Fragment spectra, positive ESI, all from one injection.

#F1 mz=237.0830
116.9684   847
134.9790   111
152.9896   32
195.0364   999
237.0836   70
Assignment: Probably not a sample metabolite as such: calcium adduct ion, CaC8H21O3S+. Estimated probability 0.93. Eluted at 17.5 min.

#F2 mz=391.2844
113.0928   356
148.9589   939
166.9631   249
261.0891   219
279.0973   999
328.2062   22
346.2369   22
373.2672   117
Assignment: Tentative composition C24H39O4+. A better scan would help confirm this. Some main peaks are unassigned, so the spectrum may be mixed. Eluted at 17.6 min.

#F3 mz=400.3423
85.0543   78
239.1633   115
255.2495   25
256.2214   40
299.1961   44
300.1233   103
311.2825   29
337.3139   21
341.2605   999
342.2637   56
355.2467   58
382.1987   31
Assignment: Tentative composition C23H46NO4+. Some main peaks are unassigned, so the spectrum may be mixed. Eluted at 17.7 min.

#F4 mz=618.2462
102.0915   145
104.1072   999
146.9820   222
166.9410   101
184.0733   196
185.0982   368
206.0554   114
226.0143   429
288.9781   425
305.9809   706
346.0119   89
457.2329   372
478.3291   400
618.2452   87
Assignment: Small ions: 104.1072 C5H14NO+, 102.0915 C5H12NO+. No confident formula. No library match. Eluted at 17.7 min.

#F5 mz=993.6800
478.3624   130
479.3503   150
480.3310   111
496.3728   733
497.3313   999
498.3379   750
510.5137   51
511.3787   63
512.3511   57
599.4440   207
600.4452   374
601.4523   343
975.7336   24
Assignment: Tentative composition C48H101N2O14P2+. What was isolated is the M+2 isotope of that ion. Estimated probability 0.76. Eluted at 17.8 min.

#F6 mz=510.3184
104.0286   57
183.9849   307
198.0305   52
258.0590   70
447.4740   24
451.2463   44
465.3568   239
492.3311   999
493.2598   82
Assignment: Composition C24H49NO8P+; not identified further. A better scan would help confirm this. Some main peaks are unassigned, so the spectrum may be mixed. Eluted at 17.8 min.

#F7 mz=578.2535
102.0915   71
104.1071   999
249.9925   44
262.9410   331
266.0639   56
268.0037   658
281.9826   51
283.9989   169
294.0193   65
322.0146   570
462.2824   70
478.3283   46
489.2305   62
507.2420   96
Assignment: Small ions: 104.1071 C5H14NO+, 102.0915 C5H12NO+. No confident formula. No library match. Eluted at 18.0 min.

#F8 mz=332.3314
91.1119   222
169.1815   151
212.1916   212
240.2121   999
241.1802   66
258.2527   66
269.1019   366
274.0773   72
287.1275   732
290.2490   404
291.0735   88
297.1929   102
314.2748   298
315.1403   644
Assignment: Tentative composition C23H42N+. A better scan would help confirm this. Eluted at 18.1 min.

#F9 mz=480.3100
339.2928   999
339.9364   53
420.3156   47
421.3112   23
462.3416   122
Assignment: Composition C23H47NO7P+; not identified further. A better scan would help confirm this. Eluted at 18.2 min.

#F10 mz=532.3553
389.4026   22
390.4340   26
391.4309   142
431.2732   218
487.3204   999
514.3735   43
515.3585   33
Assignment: Ranked ion formulas (unconfirmed): C31H51NO4P+, score 0.54. If right, neutral C31H50NO4P, [M+H]+. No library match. Eluted at 18.3 min.

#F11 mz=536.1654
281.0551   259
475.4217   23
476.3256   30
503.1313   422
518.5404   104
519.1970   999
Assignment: Likely siloxane background ion. A better scan would help confirm this. Estimated probability 0.93. Eluted at 18.3 min.

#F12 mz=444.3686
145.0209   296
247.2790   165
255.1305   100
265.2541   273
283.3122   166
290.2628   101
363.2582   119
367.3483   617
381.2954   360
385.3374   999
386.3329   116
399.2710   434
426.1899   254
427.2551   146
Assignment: Tentative composition C25H50NO5+. A better scan would help confirm this. Eluted at 18.3 min.

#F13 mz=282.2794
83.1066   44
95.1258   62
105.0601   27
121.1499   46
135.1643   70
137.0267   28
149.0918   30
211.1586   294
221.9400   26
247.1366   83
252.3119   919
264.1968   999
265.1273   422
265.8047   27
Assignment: Tentative composition C18H36NO+. A better scan would help confirm this. Some main peaks are unassigned, so the spectrum may be mixed. Eluted at 18.4 min.

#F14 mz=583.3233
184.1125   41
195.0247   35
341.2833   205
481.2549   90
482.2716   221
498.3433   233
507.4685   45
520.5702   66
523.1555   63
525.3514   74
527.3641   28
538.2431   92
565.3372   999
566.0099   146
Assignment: Tentative composition C32H48NaO8+. Some main peaks are unassigned, so the spectrum may be mixed. Eluted at 18.4 min.

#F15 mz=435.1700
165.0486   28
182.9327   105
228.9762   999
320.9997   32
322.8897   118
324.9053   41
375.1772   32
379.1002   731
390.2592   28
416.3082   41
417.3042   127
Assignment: Tentative composition C19H33O7P2+. A better scan would help confirm this. Some main peaks are unassigned, so the spectrum may be mixed. Eluted at 18.5 min.

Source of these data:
Sample origin: Mus musculus
Mass spectrometer: LTQ Orbitrap Velos
Material: lung
Method: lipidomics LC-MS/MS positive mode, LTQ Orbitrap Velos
Time: 4 days
Dataset: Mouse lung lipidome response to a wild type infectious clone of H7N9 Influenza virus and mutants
